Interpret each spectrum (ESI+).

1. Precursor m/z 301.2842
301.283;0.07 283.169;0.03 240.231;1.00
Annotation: C17H37N2O2+; most likely C17H36N2O2 as [M+H]+. No structure assigned. Eluted at 451 s.
Chance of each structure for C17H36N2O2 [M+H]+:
- lauramidopropyl dimethylamine oxide, CCCCCCCCCCCC(=O)NCCC[N+](C)(C)[O-]: 49%
- something else: 51%
Fragment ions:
- 240.231 C15H30NO+ loss of C2H7NO
- 301.283 precursor

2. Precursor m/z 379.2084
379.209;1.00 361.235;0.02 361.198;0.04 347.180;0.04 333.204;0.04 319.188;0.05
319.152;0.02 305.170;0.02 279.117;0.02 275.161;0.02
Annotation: Tentative composition C19H32NaO6+. Eluted at 453 s.
Fragment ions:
- 275.161 C15H24NaO3+ loss of C4H8O3
- 361.198 C19H30NaO5+ loss of H2O
- 379.209 precursor

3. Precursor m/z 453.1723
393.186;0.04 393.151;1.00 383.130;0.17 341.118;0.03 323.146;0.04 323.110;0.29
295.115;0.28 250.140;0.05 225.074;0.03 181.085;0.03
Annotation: Tentative composition C20H30NaO10+. Eluted at 467 s.
Fragment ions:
- 295.115 C13H20NaO6+ loss of C7H10O4
- 323.110 C14H20NaO7+ loss of C6H10O3
- 383.130 C16H24NaO9+ loss of C4H6O
- 393.151 C18H26NaO8+ loss of C2H4O2

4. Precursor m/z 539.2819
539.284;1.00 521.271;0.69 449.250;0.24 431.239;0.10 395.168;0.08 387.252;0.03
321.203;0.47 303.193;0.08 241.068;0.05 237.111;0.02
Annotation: Losses from the precursor: H2O to 521.271. Formula candidates: C27H40N4NaO6+ (100% of fragment height). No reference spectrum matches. Eluted at 482 s.

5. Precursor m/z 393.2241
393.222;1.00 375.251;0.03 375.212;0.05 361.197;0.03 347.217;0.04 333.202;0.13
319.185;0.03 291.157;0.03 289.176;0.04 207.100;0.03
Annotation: C20H34NaO6+; most likely C20H34O6 as [M+Na]+. No structure assigned. A better scan would help confirm this. Eluted at 484 s.
Fragment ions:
- 289.176 C16H26NaO3+ loss of C4H8O3
- 333.202 C18H30NaO4+ loss of C2H4O2
- 347.217 C19H32NaO4+ loss of CH2O2
- 361.197 C19H30NaO5+ loss of CH4O
- 375.212 C20H32NaO5+ loss of H2O
- 393.222 precursor

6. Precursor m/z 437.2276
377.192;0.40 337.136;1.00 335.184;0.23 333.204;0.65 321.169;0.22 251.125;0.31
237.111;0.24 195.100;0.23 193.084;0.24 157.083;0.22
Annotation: Tentative composition C18H39NaO8P+. A better scan would help confirm this. Eluted at 486 s.

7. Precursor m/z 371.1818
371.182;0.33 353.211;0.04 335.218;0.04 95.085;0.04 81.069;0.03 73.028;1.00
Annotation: C20H28NaO5+; most likely C20H28O5 as [M+Na]+. No structure assigned. This ion alone may not settle the call. Eluted at 499 s.
Fragment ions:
- 73.028 C3H5O2+
- 95.085 C7H11+
- 371.182 precursor

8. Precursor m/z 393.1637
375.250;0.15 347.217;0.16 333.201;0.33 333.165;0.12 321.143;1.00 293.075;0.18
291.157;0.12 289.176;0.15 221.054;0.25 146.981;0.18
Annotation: Tentative composition C15H31NaO8P+. Eluted at 499 s.
Chance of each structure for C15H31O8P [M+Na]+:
- 2-[bis(2-butoxyethoxy)phosphoryloxy]ethyl formate, CCCCOCCOP(=O)(OCCOC=O)OCCOCCCC: 38%
- something else: 62%
Fragment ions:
- 146.981 C2H5NaO4P+
- 221.054 C6H15NaO5P+ loss of C9H16O3
- 293.075 C9H19NaO7P+ loss of C6H12O
- 321.143 C12H27NaO6P+ loss of C3H4O2

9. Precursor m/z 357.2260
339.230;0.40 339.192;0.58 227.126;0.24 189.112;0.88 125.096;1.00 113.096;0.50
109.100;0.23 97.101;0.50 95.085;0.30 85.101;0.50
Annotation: Tentative composition C19H33O6+. This ion alone may not settle the call. Eluted at 513 s.
Fragment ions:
- 85.101 C6H13+
- 95.085 C7H11+
- 97.101 C7H13+
- 109.100 C8H13+
- 113.096 C7H13O+
- 125.096 C8H13O+
- 189.112 C9H17O4+ loss of C10H16O2

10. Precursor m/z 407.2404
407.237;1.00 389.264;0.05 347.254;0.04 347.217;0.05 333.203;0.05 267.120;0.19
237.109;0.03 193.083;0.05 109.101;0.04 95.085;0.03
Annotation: Tentative composition C21H36NaO6+. A better scan would help confirm this. Eluted at 553 s.
Fragment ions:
- 95.085 C7H11+
- 109.101 C8H13+
- 193.083 C9H14NaO3+
- 237.109 C11H18NaO4+ loss of C10H18O2
- 267.120 C12H20NaO5+ loss of C9H16O
- 333.203 C18H30NaO4+ loss of C3H6O2
- 347.217 C19H32NaO4+ loss of C2H4O2
- 407.237 precursor

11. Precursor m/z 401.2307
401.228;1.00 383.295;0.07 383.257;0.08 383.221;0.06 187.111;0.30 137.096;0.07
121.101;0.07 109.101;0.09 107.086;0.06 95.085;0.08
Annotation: Tentative composition C24H33O5+. Eluted at 557 s.
Fragment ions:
- 95.085 C7H11+
- 107.086 C8H11+
- 109.101 C8H13+
- 121.101 C9H13+
- 137.096 C9H13O+
- 187.111 C13H15O+
- 383.221 C24H31O4+ loss of H2O
- 401.228 precursor

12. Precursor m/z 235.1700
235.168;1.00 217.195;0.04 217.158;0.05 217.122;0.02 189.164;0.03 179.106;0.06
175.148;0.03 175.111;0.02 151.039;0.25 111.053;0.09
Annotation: Losses from the precursor: H2O to 217.158, CH2O2 to 189.164, C4H8 to 179.106, C2H4O2 to 175.148. No confident formula. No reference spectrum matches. Eluted at 563 s.

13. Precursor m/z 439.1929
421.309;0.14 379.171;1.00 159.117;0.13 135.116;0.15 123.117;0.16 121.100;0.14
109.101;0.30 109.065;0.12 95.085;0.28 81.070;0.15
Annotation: Losses from the precursor: C2H4O2 to 379.171. Low-mass fragments fit 159.117 C12H15+, 135.116 C10H15+, 123.117 C9H15+, 121.100 C9H13+, 109.101 C8H13+, 109.065 C7H9O+, 95.085 C7H11+, 81.070 C6H9+. Formula candidates: C26H31O4S+ (91% of fragment height); C20H32NaO9+ (91% of fragment height). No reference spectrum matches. Eluted at 571 s.

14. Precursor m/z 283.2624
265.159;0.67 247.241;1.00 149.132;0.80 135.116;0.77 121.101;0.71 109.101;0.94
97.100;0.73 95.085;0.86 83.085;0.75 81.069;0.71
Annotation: C18H35O2+; most likely C18H34O2 as [M+H]+. No structure assigned. Eluted at 587 s.
Fragment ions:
- 81.069 C6H9+
- 83.085 C6H11+
- 95.085 C7H11+ loss of C11H24O2
- 97.100 C7H13+ loss of C11H22O2
- 109.101 C8H13+ loss of C10H22O2
- 121.101 C9H13+ loss of C9H22O2
- 135.116 C10H15+ loss of C8H20O2
- 149.132 C11H17+ loss of C7H18O2
- 247.241 C18H31+ loss of 2 H2O

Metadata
Source given for the study: environmental samples
MS platform: LTQ Orbitrap Elite
Material: sea spray aerosol on filter
Title: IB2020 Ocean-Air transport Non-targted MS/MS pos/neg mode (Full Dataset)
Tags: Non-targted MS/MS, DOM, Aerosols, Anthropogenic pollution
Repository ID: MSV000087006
